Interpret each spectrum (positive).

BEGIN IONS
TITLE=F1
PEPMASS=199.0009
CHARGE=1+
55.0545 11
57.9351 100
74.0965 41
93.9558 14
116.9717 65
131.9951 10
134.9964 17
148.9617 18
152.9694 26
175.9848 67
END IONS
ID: Likely inorganic or metal-containing ion. Retention time: 5.5 min.

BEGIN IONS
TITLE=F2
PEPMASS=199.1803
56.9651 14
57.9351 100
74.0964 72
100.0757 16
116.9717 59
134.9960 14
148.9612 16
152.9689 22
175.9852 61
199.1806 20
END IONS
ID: Best ion formula, uncertain: C11H23N2O+. This spectrum alone may not be enough to confirm it. Much of the strong signal is not assigned to this ion. Retention time: 5.6 min.

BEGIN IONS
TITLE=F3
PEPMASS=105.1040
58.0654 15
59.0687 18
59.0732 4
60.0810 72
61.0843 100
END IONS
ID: By mass alone: 60.0810 C3H10N+, 58.0654 C3H8N+. Retention time: 5.7 min.

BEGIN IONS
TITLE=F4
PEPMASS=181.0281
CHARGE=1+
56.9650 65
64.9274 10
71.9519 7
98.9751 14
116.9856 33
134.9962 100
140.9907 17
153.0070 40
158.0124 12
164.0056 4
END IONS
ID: Probably not a sample metabolite as such: calcium adduct ion, CaC6H9N2O2+. Retention time: 5.7 min.

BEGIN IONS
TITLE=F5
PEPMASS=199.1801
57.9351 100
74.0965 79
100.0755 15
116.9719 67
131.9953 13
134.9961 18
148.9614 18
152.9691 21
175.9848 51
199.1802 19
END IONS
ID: Best ion formula, uncertain: C11H23N2O+. This spectrum alone may not be enough to confirm it. Much of the strong signal is not assigned to this ion. Retention time: 5.8 min.

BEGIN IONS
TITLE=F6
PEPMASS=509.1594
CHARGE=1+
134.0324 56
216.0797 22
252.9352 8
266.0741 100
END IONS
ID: Best ion formula, uncertain: C18H26N6NaO10+. Retention time: 5.8 min.
Assigned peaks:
m/z 134.0324 C4H5N3NaO+
m/z 266.0741 C9H13N3NaO5+

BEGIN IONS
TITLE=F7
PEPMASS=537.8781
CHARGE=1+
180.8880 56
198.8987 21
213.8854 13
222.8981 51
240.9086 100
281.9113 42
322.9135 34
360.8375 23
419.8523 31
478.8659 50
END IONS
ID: Likely inorganic or metal-containing ion. Retention time: 5.8 min.

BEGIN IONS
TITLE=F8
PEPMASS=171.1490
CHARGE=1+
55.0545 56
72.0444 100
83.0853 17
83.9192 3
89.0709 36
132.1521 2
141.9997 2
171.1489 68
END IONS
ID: Likely 3-Cyclohexyl-1,1-dimethylurea, CN(C)C(=O)NC1CCCCC1 (C9H18N2O, [M+H]+). Retention time: 5.8 min.
Assigned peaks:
m/z 55.0545 C4H7+ loss of C5H12N2O
m/z 72.0444 C3H6NO+ loss of C6H13N
m/z 83.0853 C6H11+ (*C1CCCCC1)
m/z 89.0709 C3H9N2O+ loss of C6H10
m/z 171.1489 C9H19N2O+ precursor
Chance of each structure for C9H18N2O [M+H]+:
3-Cyclohexyl-1,1-dimethylurea, CN(C)C(=O)NC1CCCCC1, p=71%
none of these, p=29%

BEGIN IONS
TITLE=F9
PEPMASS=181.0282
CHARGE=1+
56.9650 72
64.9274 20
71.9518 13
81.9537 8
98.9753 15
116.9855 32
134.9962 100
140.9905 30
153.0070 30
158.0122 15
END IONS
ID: Probably not a sample metabolite as such: calcium adduct ion, CaC6H9N2O2+. Retention time: 5.8 min.

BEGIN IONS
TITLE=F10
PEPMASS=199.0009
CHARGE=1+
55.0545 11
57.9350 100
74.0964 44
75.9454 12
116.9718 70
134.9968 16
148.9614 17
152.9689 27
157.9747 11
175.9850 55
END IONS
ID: Likely inorganic or metal-containing ion. Retention time: 5.8 min.

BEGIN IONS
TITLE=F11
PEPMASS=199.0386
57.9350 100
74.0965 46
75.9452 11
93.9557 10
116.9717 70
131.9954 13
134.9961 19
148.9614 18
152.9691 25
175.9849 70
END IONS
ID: Likely inorganic or metal-containing ion. Retention time: 5.9 min.

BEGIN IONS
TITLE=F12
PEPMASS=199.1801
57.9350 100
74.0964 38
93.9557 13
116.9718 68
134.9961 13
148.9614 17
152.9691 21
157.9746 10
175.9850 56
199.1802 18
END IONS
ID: Best ion formula, uncertain: C11H23N2O+. This spectrum alone may not be enough to confirm it. Much of the strong signal is not assigned to this ion. Retention time: 5.9 min.

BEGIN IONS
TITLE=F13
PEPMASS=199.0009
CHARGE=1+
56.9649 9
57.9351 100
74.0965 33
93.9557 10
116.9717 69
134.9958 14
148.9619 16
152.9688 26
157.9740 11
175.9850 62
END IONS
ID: Likely inorganic or metal-containing ion. Retention time: 6.0 min.

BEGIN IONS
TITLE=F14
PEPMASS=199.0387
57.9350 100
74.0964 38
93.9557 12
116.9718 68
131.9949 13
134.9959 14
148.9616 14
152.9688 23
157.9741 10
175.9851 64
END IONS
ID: Likely inorganic or metal-containing ion. Retention time: 6.0 min.

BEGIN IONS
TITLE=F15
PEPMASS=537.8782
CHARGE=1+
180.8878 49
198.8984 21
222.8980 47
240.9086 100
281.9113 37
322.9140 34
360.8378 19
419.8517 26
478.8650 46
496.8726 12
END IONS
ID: Likely inorganic or metal-containing ion. Retention time: 6.1 min.

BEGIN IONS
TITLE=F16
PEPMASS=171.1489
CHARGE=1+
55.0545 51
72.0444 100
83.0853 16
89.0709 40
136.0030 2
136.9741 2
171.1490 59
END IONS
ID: Likely 3-Cyclohexyl-1,1-dimethylurea, CN(C)C(=O)NC1CCCCC1 (C9H18N2O, [M+H]+). Retention time: 6.1 min.
Assigned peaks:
m/z 55.0545 C4H7+ loss of C5H12N2O
m/z 72.0444 C3H6NO+ loss of C6H13N
m/z 83.0853 C6H11+ (*C1CCCCC1)
m/z 89.0709 C3H9N2O+ loss of C6H10
m/z 171.1490 C9H19N2O+ precursor
Chance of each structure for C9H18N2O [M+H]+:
3-Cyclohexyl-1,1-dimethylurea, CN(C)C(=O)NC1CCCCC1, p=71%
none of these, p=29%

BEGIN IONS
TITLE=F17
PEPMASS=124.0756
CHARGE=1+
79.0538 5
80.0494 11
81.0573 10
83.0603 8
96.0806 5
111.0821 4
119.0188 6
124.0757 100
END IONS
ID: Ion C7H10NO+, likely [M+H]+ of C7H9NO; structure open. Retention time: 6.1 min.
Assigned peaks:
m/z 79.0538 C6H7+ loss of CH3NO
m/z 80.0494 C5H6N+ loss of C2H4O
m/z 96.0806 C6H10N+ loss of CO
m/z 124.0757 C7H10NO+ precursor

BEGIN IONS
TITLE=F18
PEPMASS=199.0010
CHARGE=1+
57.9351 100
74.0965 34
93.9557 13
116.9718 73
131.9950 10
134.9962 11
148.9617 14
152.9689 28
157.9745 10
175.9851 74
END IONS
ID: Likely inorganic or metal-containing ion. Retention time: 6.1 min.

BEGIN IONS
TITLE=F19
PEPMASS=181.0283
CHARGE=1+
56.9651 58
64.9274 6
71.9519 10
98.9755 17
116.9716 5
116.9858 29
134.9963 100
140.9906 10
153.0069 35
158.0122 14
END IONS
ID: Probably not a sample metabolite as such: calcium adduct ion, CaC6H9N2O2+. Retention time: 6.1 min.

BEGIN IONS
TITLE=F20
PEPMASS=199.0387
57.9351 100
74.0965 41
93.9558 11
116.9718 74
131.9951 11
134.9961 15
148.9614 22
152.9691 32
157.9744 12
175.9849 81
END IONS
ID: Likely inorganic or metal-containing ion. Retention time: 6.2 min.

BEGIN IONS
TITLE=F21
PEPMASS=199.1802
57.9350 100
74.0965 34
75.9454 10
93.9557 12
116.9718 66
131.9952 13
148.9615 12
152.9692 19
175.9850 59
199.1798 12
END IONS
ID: Best ion formula, uncertain: C11H23N2O+. This spectrum alone may not be enough to confirm it. Much of the strong signal is not assigned to this ion. Retention time: 6.2 min.

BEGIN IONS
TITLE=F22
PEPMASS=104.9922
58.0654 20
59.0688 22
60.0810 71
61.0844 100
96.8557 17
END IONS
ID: No annotation. Retention time: 6.2 min.

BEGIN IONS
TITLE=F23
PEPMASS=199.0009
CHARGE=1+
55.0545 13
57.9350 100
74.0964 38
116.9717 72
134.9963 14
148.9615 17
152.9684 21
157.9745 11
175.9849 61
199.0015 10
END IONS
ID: Likely inorganic or metal-containing ion. Retention time: 6.3 min.

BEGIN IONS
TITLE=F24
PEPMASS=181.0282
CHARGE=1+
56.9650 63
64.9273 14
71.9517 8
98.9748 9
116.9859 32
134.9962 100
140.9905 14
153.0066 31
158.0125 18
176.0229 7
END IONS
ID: Probably not a sample metabolite as such: calcium adduct ion, CaC6H9N2O2+. Retention time: 6.3 min.

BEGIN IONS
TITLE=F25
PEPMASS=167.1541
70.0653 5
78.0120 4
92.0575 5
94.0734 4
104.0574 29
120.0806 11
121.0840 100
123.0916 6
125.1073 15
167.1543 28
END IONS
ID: Best ion formula, uncertain: C10H19N2+. Much of the strong signal is not assigned to this ion. Retention time: 6.3 min.

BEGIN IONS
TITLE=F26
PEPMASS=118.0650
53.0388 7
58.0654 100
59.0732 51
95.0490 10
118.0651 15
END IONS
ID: Composition C8H8N+; not identified further. Retention time: 6.3 min.

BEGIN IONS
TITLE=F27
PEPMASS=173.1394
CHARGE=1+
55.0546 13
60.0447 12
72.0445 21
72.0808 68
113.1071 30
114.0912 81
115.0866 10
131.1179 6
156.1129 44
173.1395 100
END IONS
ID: Likely Acetylagmatine, CC(=O)NCCCCNC(=N)N (C7H16N4O, [M+H]+). Likely class: Carboxylic acids and derivatives. Retention time: 6.4 min.
Assigned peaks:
m/z 55.0546 C4H7+ loss of C3H10N4O
m/z 60.0447 C2H6NO+ loss of C5H11N3
m/z 72.0445 C3H6NO+ loss of C4H11N3
m/z 72.0808 C4H10N+ loss of C3H7N3O
m/z 113.1071 C6H13N2+ loss of CH4N2O
m/z 114.0912 C6H12NO+ (*CCCCNC(C)=O)
m/z 115.0866 C5H11N2O+ loss of C2H6N2
m/z 131.1179 C6H15N2O+ loss of CH2N2
m/z 156.1129 C7H14N3O+ loss of NH3
m/z 173.1395 C7H17N4O+ precursor
Chance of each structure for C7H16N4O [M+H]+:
Acetylagmatine, CC(=O)NCCCCNC(=N)N, p=79%
none of these, p=21%

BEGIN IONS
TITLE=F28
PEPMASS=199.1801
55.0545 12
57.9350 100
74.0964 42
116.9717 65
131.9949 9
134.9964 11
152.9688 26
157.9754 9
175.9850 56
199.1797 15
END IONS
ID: Best ion formula, uncertain: C11H23N2O+. This spectrum alone may not be enough to confirm it. Much of the strong signal is not assigned to this ion. Retention time: 6.4 min.

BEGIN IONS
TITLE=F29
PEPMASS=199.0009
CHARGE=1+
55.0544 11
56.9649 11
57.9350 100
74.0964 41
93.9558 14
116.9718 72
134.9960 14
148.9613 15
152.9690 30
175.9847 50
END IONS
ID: Likely inorganic or metal-containing ion. Retention time: 6.4 min.

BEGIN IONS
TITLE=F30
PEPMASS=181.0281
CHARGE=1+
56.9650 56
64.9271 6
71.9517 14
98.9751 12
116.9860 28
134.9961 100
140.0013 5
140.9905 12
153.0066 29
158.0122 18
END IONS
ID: Probably not a sample metabolite as such: calcium adduct ion, CaC6H9N2O2+. Retention time: 6.4 min.

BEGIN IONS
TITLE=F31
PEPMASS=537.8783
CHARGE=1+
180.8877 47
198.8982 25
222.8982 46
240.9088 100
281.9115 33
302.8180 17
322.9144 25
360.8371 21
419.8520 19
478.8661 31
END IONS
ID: Likely inorganic or metal-containing ion. Retention time: 6.5 min.

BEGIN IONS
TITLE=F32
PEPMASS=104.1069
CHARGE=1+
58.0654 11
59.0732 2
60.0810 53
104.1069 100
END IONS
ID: Tentatively Choline, C[N+](C)(C)CCO or a related isomer (C5H14NO, [M]+). Likely class: Organonitrogen compounds. Retention time: 6.6 min.
Assigned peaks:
m/z 58.0654 C3H8N+ loss of C2H6O
m/z 60.0810 C3H10N+ loss of C2H4O
m/z 104.1069 C5H14NO+ precursor
Chance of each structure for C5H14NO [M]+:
Choline, C[N+](C)(C)CCO, p=47%
none of these, p=53%

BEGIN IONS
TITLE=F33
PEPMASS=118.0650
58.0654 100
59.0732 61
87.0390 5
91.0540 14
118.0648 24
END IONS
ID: Composition C8H8N+; not identified further. Possibly formed in the source. Retention time: 6.6 min.

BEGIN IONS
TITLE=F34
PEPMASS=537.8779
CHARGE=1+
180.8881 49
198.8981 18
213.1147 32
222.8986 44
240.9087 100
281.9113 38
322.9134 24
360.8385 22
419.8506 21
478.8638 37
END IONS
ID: Likely inorganic or metal-containing ion. Retention time: 6.7 min.

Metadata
Instrument: Q Exactive
This injection: run type: pooled QC; method: positive mode, MS2
Title: "BeerOmics" Cold Spring Harbor metabolomics course
Accession: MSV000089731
